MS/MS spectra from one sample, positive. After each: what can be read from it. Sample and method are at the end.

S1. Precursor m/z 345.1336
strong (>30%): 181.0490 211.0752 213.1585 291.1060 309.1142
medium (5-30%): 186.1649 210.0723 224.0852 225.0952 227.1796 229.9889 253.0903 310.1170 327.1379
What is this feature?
Ion C19H21O6+, likely [M+H]+ of C19H20O6; structure open. RT 2.7 min.

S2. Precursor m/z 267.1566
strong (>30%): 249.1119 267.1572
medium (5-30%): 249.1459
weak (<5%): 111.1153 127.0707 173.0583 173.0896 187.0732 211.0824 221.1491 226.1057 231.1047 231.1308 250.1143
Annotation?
Composition C13H24NaO4+; not identified further. RT 2.6 min.

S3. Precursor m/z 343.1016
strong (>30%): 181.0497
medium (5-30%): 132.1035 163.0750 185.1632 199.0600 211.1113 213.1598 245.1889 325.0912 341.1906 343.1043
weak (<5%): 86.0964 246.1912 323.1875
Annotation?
Ion C15H19O9+, likely [M+H]+ of C15H18O9; structure open. This scan alone may not settle the call. Estimated probability 0.77. RT 2.8 min.
Fragment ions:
  m/z 163.0750 C10H11O2+
  m/z 181.0497 C9H9O4+
  m/z 199.0600 C9H11O5+
  m/z 325.0912 C15H17O8+ (loss of H2O)
  m/z 343.1043 C15H19O9+ (precursor)

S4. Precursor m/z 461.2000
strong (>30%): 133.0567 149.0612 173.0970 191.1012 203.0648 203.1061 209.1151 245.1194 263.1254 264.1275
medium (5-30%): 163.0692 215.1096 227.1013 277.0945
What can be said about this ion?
Composition C21H33O11+; not identified further. This scan alone may not settle the call. Some main peaks are unassigned, so the spectrum may be mixed. RT 2.5 min.

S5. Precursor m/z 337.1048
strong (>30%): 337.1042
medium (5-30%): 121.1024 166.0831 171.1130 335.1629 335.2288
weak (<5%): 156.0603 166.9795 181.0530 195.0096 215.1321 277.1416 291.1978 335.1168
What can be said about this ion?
Ion formula probably C15H22KO6+. Another ion of the same compound would help confirm this. RT 2.6 min.

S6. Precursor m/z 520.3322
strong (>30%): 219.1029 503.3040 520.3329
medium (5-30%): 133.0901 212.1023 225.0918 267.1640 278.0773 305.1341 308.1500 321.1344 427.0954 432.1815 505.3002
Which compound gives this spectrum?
Ion formula probably C22H50NO12+. This scan alone may not settle the call. RT 2.8 min.

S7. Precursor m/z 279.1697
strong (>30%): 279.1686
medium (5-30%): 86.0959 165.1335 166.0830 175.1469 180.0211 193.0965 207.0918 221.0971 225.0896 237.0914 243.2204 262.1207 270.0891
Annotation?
Composition C15H23N2O3+; not identified further. This scan alone may not settle the call. RT 2.7 min.

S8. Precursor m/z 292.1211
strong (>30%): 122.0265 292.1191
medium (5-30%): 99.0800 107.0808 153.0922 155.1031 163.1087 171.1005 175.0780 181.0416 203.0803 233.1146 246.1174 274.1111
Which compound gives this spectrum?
Ion C12H22NO5S+, likely [M+H]+ of C12H21NO5S; structure open. RT 2.8 min.

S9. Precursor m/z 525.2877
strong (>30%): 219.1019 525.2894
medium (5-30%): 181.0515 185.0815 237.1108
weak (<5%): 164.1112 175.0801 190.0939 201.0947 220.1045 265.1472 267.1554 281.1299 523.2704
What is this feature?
[M+Na]+ of C22H46O12, probably undecaethylene glycol, OCCOCCOCCOCCOCCOCCOCCOCCOCCOCCOCCO. Another ion of the same compound would help confirm this. Estimated probability 0.76. RT 2.7 min.
Fragment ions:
  m/z 185.0815 C9H13O4+
  m/z 219.1019 C13H15O3+
  m/z 525.2894 C22H46NaO12+ (precursor)

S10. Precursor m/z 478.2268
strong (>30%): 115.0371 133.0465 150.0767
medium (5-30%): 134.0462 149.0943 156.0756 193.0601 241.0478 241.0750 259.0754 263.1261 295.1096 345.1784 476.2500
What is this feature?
Ion formula probably C21H36NO11+. RT 2.5 min.

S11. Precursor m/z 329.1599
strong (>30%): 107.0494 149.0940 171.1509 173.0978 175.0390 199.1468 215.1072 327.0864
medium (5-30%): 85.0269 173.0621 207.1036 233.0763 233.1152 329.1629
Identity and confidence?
Ion formula probably C16H25O7+. RT 2.5 min.

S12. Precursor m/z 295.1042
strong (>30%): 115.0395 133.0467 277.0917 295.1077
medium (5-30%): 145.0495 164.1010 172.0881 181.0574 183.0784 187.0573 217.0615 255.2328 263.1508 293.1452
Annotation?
Ion formula probably C11H19O9+. This scan alone may not settle the call. Some main peaks are unassigned, so the spectrum may be mixed. RT 2.5 min.

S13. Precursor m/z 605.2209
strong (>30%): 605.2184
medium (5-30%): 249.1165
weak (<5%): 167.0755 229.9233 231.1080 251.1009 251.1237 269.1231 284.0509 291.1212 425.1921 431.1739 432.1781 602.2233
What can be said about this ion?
Ion formula probably C28H38NaO13+. This scan alone may not settle the call. Estimated probability 0.83. RT 2.7 min.
Fragment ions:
  m/z 251.1237 C12H20NaO4+
  m/z 269.1231 C10H21O8+
  m/z 431.1739 C16H31O13+
  m/z 605.2184 C28H38NaO13+ (precursor)

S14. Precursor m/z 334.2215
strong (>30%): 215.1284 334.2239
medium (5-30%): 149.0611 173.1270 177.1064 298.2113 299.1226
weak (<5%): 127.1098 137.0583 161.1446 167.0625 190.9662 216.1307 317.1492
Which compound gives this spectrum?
Ranked ion formulas (unconfirmed): C16H32NO6+, score 0.23. RT 2.6 min.

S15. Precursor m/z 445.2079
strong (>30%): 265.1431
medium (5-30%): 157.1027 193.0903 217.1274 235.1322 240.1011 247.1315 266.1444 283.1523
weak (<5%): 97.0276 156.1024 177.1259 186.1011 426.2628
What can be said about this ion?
[M+H]+ of C21H32O10; a weak lead is dihydrophaseic acid 4-O-glucoside, CC(C=CC1(O)C2(C)COC1(C)CC(OC1OC(CO)C(O)C(O)C1O)C2)=CC(=O)O or something close to it. Estimated probability 0.52. RT 2.5 min.
Fragment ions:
  m/z 177.1259 C12H17O+
  m/z 235.1322 C14H19O3+
  m/z 247.1315 C15H19O3+
  m/z 265.1431 C15H21O4+
  m/z 283.1523 C15H23O5+
Candidates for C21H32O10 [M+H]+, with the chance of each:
  0.52 dihydrophaseic acid 4-O-glucoside, CC(C=CC1(O)C2(C)COC1(C)CC(OC1OC(CO)C(O)C(O)C1O)C2)=CC(=O)O
  0.48 other

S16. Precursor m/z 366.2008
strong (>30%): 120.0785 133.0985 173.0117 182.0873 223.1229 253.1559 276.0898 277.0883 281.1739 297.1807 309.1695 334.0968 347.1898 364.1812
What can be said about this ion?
Ion formula probably C18H28N3O5+. This scan alone may not settle the call. RT 2.8 min.

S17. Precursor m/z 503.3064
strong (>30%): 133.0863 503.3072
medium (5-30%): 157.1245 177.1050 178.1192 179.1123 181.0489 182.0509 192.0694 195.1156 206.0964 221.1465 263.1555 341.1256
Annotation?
Composition C22H47O12+; not identified further. This scan alone may not settle the call. RT 2.8 min.

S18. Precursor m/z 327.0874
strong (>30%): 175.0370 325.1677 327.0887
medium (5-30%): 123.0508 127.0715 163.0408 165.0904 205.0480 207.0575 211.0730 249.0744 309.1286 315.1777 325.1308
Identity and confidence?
Composition C18H15O6+; not identified further. This scan alone may not settle the call. Some main peaks are unassigned, so the spectrum may be mixed. RT 2.6 min.

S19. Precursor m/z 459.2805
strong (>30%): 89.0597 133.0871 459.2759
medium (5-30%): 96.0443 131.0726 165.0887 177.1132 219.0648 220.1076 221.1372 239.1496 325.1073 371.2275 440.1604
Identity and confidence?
Composition C20H43O11+; not identified further. RT 2.7 min.

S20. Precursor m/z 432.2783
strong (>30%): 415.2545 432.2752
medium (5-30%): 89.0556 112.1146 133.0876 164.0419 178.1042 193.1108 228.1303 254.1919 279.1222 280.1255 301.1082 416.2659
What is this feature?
Ion formula probably C18H42NO10+. Another ion of the same compound would help confirm this. Estimated probability 0.78. RT 2.6 min.
Fragment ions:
  m/z 415.2545 C18H39O10+ (loss of NH3)
  m/z 432.2752 C18H42NO10+ (precursor)

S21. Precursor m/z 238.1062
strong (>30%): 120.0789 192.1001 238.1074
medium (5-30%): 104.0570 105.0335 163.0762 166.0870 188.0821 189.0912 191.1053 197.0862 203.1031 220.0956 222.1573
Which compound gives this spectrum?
[M+H]+ of C12H15NO4; best candidate, uncertain: N-lactoyl-phenylalanine, CC(O)C(=O)NC(Cc1ccccc1)C(=O)O. Class: Carboxylic acids and derivatives. Estimated probability 0.54. RT 2.8 min.
Fragment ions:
  m/z 105.0335 C7H5O+
  m/z 163.0762 C10H11O2+ (loss of C2H5NO2)
  m/z 166.0870 C9H12NO2+ (loss of C3H4O2)
  m/z 192.1001 C11H14NO2+ (loss of CH2O2)
  m/z 220.0956 C12H14NO3+ (loss of H2O)
  m/z 238.1074 C12H16NO4+ (precursor)
Candidates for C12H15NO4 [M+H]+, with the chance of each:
  0.54 N-lactoyl-phenylalanine, CC(O)C(=O)NC(Cc1ccccc1)C(=O)O
  0.05 2-[(2-methoxyacetyl)amino]-3-phenylpropanoic acid, COCC(=O)NC(Cc1ccccc1)C(=O)O
  0.41 other

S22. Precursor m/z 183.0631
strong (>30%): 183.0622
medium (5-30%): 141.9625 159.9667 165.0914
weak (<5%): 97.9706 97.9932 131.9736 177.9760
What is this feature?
Ion formula probably C7H12NaO4+. Another ion of the same compound would help confirm this. RT 2.7 min.

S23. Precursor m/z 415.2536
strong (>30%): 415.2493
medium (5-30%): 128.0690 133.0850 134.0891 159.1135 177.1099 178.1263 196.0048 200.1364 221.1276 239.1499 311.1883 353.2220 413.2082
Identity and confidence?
Composition C18H39O10+; not identified further. This scan alone may not settle the call. RT 2.6 min.

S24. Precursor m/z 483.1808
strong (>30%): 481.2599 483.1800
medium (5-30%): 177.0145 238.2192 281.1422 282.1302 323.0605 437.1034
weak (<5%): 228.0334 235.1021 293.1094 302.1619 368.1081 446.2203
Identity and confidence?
Ion formula probably C21H32NaO11+. Another ion of the same compound would help confirm this. RT 2.5 min.

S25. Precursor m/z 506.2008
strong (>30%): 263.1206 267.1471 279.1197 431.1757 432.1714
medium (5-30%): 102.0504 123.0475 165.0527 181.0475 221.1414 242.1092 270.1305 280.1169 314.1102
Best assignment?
Not annotated. RT 2.7 min.

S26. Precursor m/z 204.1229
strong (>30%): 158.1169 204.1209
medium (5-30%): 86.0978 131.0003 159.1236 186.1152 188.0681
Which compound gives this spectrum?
Composition C9H18NO4+; not identified further. This scan alone may not settle the call. Estimated probability 0.98. RT 2.6 min.
Fragment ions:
  m/z 158.1169 C8H16NO2+ (loss of CH2O2)
  m/z 204.1209 C9H18NO4+ (precursor)

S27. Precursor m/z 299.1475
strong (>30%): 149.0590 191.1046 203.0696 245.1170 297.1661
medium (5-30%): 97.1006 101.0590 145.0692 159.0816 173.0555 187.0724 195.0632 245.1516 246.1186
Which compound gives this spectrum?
Ion formula probably C15H23O6+. Estimated probability 0.67. RT 2.5 min.
Fragment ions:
  m/z 97.1006 C7H13+
  m/z 101.0590 C5H9O2+
  m/z 149.0590 C9H9O2+
  m/z 195.0632 C10H11O4+
  m/z 203.0696 C12H11O3+ (loss of C3H12O3)
  m/z 245.1170 C15H17O3+ (loss of 3 H2O)

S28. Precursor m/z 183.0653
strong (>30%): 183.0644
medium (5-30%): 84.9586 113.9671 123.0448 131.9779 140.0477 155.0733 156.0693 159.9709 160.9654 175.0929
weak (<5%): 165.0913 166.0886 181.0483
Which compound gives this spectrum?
Ion C9H11O4+, likely [M+H]+ of C9H10O4; structure open. RT 2.6 min.

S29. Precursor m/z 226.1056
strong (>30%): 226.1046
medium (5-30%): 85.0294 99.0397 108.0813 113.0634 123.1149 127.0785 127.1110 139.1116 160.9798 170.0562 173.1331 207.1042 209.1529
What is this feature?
Fragments with one fitting formula: 85.0294 C4H5O2+. RT 2.6 min.

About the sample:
Organism or sample type: Homo sapiens
MS platform: maXis
Preparation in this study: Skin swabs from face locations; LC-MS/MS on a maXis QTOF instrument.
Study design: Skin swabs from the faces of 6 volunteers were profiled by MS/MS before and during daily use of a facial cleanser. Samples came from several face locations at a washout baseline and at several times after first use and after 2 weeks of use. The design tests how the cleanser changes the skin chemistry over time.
This injection: treatment: Colgate facial cleanser; material: facial skin swab; time: day 1, 8 hours after first use
Project: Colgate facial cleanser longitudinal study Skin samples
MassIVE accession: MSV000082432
